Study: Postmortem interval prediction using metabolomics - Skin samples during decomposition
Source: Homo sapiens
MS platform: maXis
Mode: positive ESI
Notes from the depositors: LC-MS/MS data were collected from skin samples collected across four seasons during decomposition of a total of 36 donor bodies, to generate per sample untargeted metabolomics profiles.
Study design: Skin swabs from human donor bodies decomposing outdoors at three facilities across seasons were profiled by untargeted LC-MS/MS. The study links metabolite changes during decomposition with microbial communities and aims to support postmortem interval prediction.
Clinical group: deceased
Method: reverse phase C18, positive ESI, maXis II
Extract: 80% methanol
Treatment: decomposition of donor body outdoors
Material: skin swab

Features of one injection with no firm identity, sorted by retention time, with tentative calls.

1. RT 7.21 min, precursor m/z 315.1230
105.032 8 "C7H5O+";
107.087 4;
109.099 6;
123.116 4;
133.101 6 "C10H13+ loss of C8H6O5";
135.114 6;
148.816 5;
149.013 4;
149.060 100 "C9H9O2+ loss of C9H10O3";
150.068 11;
163.156 5;
175.150 4;
245.219 16;
263.191 4;
263.240 16;
264.239 9;
265.245 5;
313.278 6
Assignment: [M+H]+ of C18H18O5; a weak lead is Diethylene glycol dibenzoate, O=C(OCCOCCOC(=O)c1ccccc1)c1ccccc1 or something close to it.
Candidates for C18H18O5 [M+H]+, with the chance of each: 0.43 Diethylene glycol dibenzoate, O=C(OCCOCCOC(=O)c1ccccc1)c1ccccc1; 0.57 none of these

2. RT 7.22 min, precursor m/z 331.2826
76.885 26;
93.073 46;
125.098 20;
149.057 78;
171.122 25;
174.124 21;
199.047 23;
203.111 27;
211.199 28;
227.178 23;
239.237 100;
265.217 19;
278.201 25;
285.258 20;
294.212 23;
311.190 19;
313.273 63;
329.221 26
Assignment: Tentative composition C19H39O4+. Some main peaks are unassigned, so the spectrum may be mixed.

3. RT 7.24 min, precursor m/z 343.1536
105.026 12;
107.088 9;
109.101 6 "C8H13+";
142.098 6;
163.074 100 "C10H11O2+ loss of C10H12O3";
164.079 18;
166.167 7;
171.118 7 "C13H15+ loss of C7H8O5";
173.109 6;
187.126 6;
188.108 7;
196.092 6;
244.227 6;
247.213 6;
282.287 18;
283.249 8;
283.277 7;
302.238 6
Assignment: Tentative composition C20H23O5+.
Candidates for C20H22O5 [M+H]+, with the chance of each: 0.13 Di(propylene glycol) dibenzoate, CC(COCC(C)OC(=O)c1ccccc1)OC(=O)c1ccccc1; 0.87 none of these

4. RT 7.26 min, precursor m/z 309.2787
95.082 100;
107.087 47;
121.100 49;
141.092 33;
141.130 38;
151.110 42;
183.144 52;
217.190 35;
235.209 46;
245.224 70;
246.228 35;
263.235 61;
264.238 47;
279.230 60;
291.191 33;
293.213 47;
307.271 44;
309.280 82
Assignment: Tentative composition C20H37O2+. Some main peaks are unassigned, so the spectrum may be mixed.

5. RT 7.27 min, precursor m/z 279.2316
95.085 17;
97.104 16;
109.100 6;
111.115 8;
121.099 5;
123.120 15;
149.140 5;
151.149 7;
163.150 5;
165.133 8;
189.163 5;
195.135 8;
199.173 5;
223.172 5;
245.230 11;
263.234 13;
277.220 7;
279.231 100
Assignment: Tentative composition C18H31O2+.

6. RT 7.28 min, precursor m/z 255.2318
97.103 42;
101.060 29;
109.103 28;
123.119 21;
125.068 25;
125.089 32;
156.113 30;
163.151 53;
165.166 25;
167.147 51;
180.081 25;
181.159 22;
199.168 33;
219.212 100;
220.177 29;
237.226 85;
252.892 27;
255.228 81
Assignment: Precursor loses 2 H2O to 219.212. By mass alone: 165.166 C12H21+, 109.103 C8H13+, 97.103 C7H13+.

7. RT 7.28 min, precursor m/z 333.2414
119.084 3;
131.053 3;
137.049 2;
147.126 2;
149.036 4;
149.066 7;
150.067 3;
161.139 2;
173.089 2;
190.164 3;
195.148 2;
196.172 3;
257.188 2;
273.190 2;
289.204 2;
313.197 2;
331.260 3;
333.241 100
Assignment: Tentative composition C19H34NaO3+. This ion alone may not settle the call.

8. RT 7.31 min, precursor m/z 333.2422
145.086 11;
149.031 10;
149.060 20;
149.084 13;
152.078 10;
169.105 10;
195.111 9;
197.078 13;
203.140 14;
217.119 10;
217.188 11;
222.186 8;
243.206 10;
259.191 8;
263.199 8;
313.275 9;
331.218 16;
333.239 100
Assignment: Tentative composition C19H34NaO3+. This ion alone may not settle the call.

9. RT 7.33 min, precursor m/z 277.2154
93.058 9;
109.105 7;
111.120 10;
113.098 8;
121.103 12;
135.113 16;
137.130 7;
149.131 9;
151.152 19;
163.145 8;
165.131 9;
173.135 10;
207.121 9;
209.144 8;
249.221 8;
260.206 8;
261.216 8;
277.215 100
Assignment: Precursor loses CO to 249.221. By mass alone: 113.098 C7H13O+.

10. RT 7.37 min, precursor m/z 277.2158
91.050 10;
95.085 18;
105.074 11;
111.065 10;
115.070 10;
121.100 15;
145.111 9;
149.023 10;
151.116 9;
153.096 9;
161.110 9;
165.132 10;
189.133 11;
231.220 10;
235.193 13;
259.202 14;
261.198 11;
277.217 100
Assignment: Tentative composition C18H29O2+.

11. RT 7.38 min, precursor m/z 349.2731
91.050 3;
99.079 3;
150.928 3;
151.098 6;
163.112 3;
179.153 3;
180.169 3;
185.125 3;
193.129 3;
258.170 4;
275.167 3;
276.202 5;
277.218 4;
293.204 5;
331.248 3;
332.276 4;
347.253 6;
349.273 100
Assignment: Tentative composition C22H37O3+. This ion alone may not settle the call.

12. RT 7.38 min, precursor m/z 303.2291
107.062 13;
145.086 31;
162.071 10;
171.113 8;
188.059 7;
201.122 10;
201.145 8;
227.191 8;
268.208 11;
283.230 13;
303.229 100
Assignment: Composition C18H32NaO2+; not identified further. This ion alone may not settle the call.

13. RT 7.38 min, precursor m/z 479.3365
123.080 53 "C8H11O+";
133.103 18;
167.067 37 "C7H12NaO3+";
168.131 29;
183.074 24;
183.100 30;
189.113 18 "C9H17O4+";
202.145 26;
221.119 70 "C13H17O3+";
235.129 48 "C12H20NaO3+";
277.218 22 "C18H29O2+";
279.229 18;
311.178 19;
325.194 48;
337.219 26;
337.245 30;
477.332 23;
479.334 100
Assignment: Tentative composition C26H48NaO6+. This scan alone may not settle the call.

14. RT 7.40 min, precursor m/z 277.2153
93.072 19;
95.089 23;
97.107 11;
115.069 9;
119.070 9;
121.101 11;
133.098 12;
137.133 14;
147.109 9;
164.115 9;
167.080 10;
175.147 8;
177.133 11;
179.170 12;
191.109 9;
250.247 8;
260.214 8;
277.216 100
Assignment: Tentative composition C18H29O2+. This scan alone may not settle the call.

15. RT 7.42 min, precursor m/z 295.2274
97.064 9 "C6H9O+ loss of C12H22O2";
99.082 15 "C6H11O+ loss of C12H20O2";
107.086 12 "C8H11+ loss of C10H20O3";
147.117 10 "C11H15+ loss of C7H16O3";
151.106 8;
161.121 17;
189.115 15;
208.219 9;
247.247 9;
259.204 14 "C18H27O+ loss of 2 H2O";
265.250 11;
275.205 14;
276.207 15;
277.215 100 "C18H29O2+ loss of H2O";
278.212 16;
293.207 19;
293.267 9;
295.227 34 "precursor"
Assignment: Tentative composition C18H31O3+.

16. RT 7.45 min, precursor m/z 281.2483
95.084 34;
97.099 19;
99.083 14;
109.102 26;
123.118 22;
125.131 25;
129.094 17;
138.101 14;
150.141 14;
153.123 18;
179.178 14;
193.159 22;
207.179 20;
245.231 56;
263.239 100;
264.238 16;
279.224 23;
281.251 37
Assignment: Composition C18H33O2+; not identified further.

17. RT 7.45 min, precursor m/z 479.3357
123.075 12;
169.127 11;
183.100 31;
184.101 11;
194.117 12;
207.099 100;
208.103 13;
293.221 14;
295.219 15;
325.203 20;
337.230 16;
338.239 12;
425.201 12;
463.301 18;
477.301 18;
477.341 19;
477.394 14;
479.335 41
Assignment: Tentative composition C26H48NaO6+. This scan alone may not settle the call.

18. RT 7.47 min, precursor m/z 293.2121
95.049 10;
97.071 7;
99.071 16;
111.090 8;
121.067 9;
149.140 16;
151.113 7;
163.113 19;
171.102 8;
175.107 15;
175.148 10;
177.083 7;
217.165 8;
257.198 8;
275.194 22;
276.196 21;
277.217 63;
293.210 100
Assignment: Tentative composition C18H29O3+. This scan alone may not settle the call.

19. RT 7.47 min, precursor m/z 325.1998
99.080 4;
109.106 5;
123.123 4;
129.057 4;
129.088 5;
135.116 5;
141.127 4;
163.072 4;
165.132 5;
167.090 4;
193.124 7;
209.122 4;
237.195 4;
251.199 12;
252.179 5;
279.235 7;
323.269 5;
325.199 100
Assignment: Tentative composition C18H29O5+. The call may need more than this one scan.

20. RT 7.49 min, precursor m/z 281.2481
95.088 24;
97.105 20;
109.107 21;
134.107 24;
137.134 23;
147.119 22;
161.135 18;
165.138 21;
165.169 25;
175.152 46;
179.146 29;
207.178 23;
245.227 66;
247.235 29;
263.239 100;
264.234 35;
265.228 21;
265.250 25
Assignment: Precursor loses H2O to 263.239, 2 H2O to 245.227. By mass alone: 137.134 C10H17+.

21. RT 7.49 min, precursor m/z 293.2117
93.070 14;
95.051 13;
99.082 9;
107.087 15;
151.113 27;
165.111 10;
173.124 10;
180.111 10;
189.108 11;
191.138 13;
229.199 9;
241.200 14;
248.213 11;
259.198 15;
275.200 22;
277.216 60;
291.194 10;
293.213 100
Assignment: Tentative composition C18H29O3+.

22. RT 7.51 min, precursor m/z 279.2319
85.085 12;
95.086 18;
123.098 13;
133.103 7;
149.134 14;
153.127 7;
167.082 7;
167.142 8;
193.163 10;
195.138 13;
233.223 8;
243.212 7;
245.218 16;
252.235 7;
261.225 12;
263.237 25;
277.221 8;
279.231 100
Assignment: Composition C18H31O2+; not identified further.

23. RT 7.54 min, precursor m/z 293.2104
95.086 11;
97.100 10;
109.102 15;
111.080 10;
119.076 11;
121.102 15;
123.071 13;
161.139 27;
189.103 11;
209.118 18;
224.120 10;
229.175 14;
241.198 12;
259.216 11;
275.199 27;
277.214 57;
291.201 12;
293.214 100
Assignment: Tentative composition C18H29O3+.

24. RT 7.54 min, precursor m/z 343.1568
105.035 6 "C7H5O+";
106.035 5;
107.039 5;
133.074 4;
163.046 7;
163.076 100 "C10H11O2+ loss of C10H12O3";
164.083 9;
189.103 4;
217.139 3;
223.205 4;
265.244 3;
279.234 4;
297.251 5;
307.189 3;
325.259 4;
327.172 3;
341.271 3;
341.288 5
Assignment: Tentatively Di(propylene glycol) dibenzoate, CC(COCC(C)OC(=O)c1ccccc1)OC(=O)c1ccccc1 (C20H22O5, [M+H]+). This scan alone may not settle the call.
Candidates for C20H22O5 [M+H]+, with the chance of each: 0.64 Di(propylene glycol) dibenzoate, CC(COCC(C)OC(=O)c1ccccc1)OC(=O)c1ccccc1; 0.08 3-(3-benzoyloxypropoxy)propyl benzoate, O=C(OCCCOCCCOC(=O)c1ccccc1)c1ccccc1; 0.07 2-(2-benzoyloxypropoxy)propyl benzoate, CC(COC(=O)c1ccccc1)OCC(C)OC(=O)c1ccccc1; 0.03 3-(2-benzoyloxypropoxy)propyl benzoate, CC(COCCCOC(=O)c1ccccc1)OC(=O)c1ccccc1; 0.18 none of these

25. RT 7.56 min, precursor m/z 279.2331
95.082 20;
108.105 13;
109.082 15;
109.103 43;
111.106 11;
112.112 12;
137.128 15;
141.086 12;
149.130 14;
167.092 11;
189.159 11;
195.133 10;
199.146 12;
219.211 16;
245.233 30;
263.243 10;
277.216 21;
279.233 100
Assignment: Tentative composition C18H31O2+.
